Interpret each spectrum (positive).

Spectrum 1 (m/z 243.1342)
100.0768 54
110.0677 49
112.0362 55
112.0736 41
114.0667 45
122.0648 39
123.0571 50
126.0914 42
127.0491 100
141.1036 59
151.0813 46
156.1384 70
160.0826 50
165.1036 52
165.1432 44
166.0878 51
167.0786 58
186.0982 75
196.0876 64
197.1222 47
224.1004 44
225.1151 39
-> Tentative composition C11H19N2O4+. A better scan would help confirm this. Retention time: 0.6 min.

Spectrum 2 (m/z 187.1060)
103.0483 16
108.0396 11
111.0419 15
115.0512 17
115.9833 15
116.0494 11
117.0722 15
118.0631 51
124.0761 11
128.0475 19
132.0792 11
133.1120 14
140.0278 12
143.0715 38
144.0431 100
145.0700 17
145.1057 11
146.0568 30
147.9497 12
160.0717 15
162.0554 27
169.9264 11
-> Fragments with one fitting formula: 103.0483 C3H7N2O2+. No confident formula. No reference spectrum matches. Retention time: 0.9 min.

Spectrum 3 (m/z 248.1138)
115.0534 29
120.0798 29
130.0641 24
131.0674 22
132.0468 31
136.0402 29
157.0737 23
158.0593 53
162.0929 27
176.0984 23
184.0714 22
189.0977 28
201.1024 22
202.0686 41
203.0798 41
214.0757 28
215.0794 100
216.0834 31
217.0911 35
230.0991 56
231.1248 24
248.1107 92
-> Fragments with one fitting formula: 130.0641 C9H8N+, 120.0798 C8H10N+, 115.0534 C9H7+. Commonly read as 130.0641 (indole methylene), 120.0798 (phenylalanine immonium), though other structures fit. No confident formula. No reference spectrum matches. Retention time: 1.1 min.

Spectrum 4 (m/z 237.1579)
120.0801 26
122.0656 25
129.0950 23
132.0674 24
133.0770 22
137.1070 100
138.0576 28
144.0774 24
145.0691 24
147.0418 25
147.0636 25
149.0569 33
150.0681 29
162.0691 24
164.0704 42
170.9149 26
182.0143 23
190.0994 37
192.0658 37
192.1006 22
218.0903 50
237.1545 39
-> Tentative composition C13H21N2O2+. Some main peaks are unassigned, so the spectrum may be mixed. Retention time: 1.0 min.

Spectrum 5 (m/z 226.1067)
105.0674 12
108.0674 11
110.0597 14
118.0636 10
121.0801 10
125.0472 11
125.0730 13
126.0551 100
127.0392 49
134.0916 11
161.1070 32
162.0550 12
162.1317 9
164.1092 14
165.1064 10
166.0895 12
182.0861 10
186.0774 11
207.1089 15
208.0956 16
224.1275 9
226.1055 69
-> Ion C11H16NO4+, likely [M+H]+ of C11H15NO4; structure open. A better scan would help confirm this. (p = 0.71). Retention time: 0.9 min.
Fragment ions: 110.0597: C6H8NO+ (C5H8O3 lost); 118.0636: C8H8N+ (C3H8O4 lost); 125.0472: C6H7NO2+•; 126.0551: C6H8NO2+ (C5H8O2 lost); 127.0392: C6H7O3+ (C5H9NO lost); 162.0550: C9H8NO2+ (C2H8O2 lost); 208.0956: C11H14NO3+ (H2O lost); 226.1055: C11H16NO4+ (precursor)

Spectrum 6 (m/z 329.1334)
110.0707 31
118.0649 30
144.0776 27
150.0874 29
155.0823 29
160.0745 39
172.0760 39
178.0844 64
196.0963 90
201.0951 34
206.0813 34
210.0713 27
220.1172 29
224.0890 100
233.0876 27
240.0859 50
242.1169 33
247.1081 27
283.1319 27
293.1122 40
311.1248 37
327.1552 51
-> The ion is C14H21N2O7+. A better scan would help confirm this. Retention time: 0.7 min.

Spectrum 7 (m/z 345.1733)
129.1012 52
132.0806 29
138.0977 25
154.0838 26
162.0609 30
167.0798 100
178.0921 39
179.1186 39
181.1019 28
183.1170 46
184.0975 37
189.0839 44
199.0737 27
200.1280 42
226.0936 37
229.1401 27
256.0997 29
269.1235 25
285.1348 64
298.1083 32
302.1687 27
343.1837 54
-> Mass differences fit HNCO to 302.1687. Fragments with one fitting formula: 132.0806 C9H10N+. No confident formula. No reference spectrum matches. Retention time: 1.0 min.

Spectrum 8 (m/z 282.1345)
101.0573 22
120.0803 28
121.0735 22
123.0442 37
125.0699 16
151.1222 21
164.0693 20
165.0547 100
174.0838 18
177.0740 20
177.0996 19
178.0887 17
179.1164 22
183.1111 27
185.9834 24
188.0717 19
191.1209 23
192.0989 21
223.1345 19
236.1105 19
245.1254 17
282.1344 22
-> Fragments with one fitting formula: 151.1222 C9H15N2+, 123.0442 C7H7O2+, 120.0803 C8H10N+. Commonly read as 120.0803 (phenylalanine immonium), though other structures fit. No confident formula. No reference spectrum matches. Retention time: 0.9 min.

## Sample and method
Sample origin: Homo sapiens
Mass spectrometer: maXis
Study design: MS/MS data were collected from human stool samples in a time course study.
Method: maXis instrument, MS/MS
Material: stool
Dataset: Human Stool Study from Human Stool
Keywords: Human, Time Course, Stool
MassIVE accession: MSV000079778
